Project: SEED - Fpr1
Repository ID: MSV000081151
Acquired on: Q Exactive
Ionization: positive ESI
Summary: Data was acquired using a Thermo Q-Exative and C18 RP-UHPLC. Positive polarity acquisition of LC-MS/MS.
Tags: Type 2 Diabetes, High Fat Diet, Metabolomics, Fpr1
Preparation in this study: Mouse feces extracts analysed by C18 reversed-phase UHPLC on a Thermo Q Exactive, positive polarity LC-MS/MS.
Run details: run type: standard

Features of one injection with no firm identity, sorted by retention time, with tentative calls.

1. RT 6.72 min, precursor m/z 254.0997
- 82.9451 (5%)
- 87.0441 (67%) [C4H7O2+]
- 95.0852 (3%)
- 101.0598 (8%) [C5H9O2+]
- 172.0968 (100%) [C8H14NO3+ loss of C2H3NaO2]
- 173.1006 (5%)
- 186.1121 (12%) [C9H16NO3+ loss of CHNaO2]
- 194.0793 (6%) [C8H13NNaO3+ loss of C2H4O2]
- 254.0995 (14%) [C10H17NNaO5+ precursor]
Tentatively 2-[acetyl(2-acetyloxyethyl)amino]ethyl acetate, CC(=O)OCCN(CCOC(C)=O)C(C)=O (C10H17NO5, [M+Na]+).
Candidates for C10H17NO5 [M+Na]+, with the chance of each: 2-[acetyl(2-acetyloxyethyl)amino]ethyl acetate, CC(=O)OCCN(CCOC(C)=O)C(C)=O 0.65; none of these 0.35

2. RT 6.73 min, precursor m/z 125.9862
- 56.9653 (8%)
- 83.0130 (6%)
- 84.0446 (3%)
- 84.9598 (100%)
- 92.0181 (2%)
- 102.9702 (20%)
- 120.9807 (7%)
Likely calcium adduct ion: CaC3H4NO2+.

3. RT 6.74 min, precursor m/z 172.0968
- 72.0447 (17%) [C3H6NO+]
- 83.0854 (4%)
- 86.0601 (4%)
- 87.0441 (100%) [C4H7O2+ loss of C4H7NO]
- 88.9526 (12%)
- 89.0710 (22%)
- 90.9032 (5%)
- 122.0194 (10%)
- 130.0611 (4%)
- 130.9661 (4%)
- 131.9295 (6%)
- 132.0031 (3%)
- 148.9769 (9%)
- 149.9403 (13%)
- 150.0146 (14%)
- 172.0968 (15%) [C8H14NO3+ precursor]
Tentative composition C8H14NO3+.

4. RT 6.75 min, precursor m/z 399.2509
- 55.0547 (34%) [C4H7+]
- 57.0704 (56%) [C4H9+]
- 71.0858 (12%) [C5H11+]
- 80.9482 (9%)
- 83.0856 (29%) [C6H11+]
- 85.1012 (7%) [C6H13+]
- 90.9766 (5%)
- 98.9845 (8%) [H4O4P+]
- 101.0596 (9%) [C5H9O2+]
- 101.0961 (37%) [C6H13O+]
- 111.0439 (12%) [C6H7O2+]
- 129.0546 (22%) [C6H9O3+]
- 143.0109 (10%) [C2H8O5P+]
- 199.0731 (100%) [C6H16O5P+]
- 288.7096 (7%)
- 299.1609 (24%) [C12H28O6P+]
- 349.7093 (6%)
[M+H]+ of C18H39O7P, probably Tri(butoxyethyl)phosphate, CCCCOCCOP(=O)(OCCOCCCC)OCCOCCCC.
Candidates for C18H39O7P [M+H]+, with the chance of each: Tri(butoxyethyl)phosphate, CCCCOCCOP(=O)(OCCOCCCC)OCCOCCCC 0.76; none of these 0.24

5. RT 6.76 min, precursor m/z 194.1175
- 58.0656 (17%) [C3H8N+]
- 89.0598 (1%)
- 107.0490 (3%) [C7H7O+ loss of C4H9NO]
- 111.9684 (2%)
- 112.9671 (2%)
- 116.9679 (2%)
- 135.0441 (58%) [C8H7O2+ loss of C3H9N]
- 136.0473 (3%)
- 194.1176 (100%) [C11H16NO2+ precursor]
Tentatively (4-carboxyphenyl)methyl-trimethylazanium, C[N+](C)(C)Cc1ccc(C(=O)O)cc1 (C11H16NO2, [M]+).
Candidates for C11H16NO2 [M]+, with the chance of each: (4-carboxyphenyl)methyl-trimethylazanium, C[N+](C)(C)Cc1ccc(C(=O)O)cc1 0.58; (3-carboxyphenyl)methyl-trimethylazanium, C[N+](C)(C)Cc1cccc(C(=O)O)c1 0.06; none of these 0.36

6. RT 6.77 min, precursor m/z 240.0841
- 73.0284 (4%)
- 86.0600 (3%)
- 87.0442 (79%) [C4H7O2+]
- 89.0597 (2%)
- 133.0862 (3%)
- 158.0815 (29%) [C7H12NO3+ loss of C2H3NaO2]
- 172.0968 (100%) [C8H14NO3+ loss of CHNaO2]
- 173.1008 (3%)
- 176.9593 (3%)
- 240.0853 (17%) [C9H15NNaO5+ precursor]
Tentative composition C9H15NNaO5+. Another ion of the same compound would help confirm this.

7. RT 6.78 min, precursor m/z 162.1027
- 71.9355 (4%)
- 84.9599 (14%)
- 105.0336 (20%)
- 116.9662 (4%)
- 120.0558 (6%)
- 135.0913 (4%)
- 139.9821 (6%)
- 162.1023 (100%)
Tentative composition C9H12N3+. A better scan would help confirm this.

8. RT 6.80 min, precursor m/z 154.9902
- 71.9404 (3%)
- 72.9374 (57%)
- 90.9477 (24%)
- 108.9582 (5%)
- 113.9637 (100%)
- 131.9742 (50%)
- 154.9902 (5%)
Reads as inorganic or metal-containing ion.
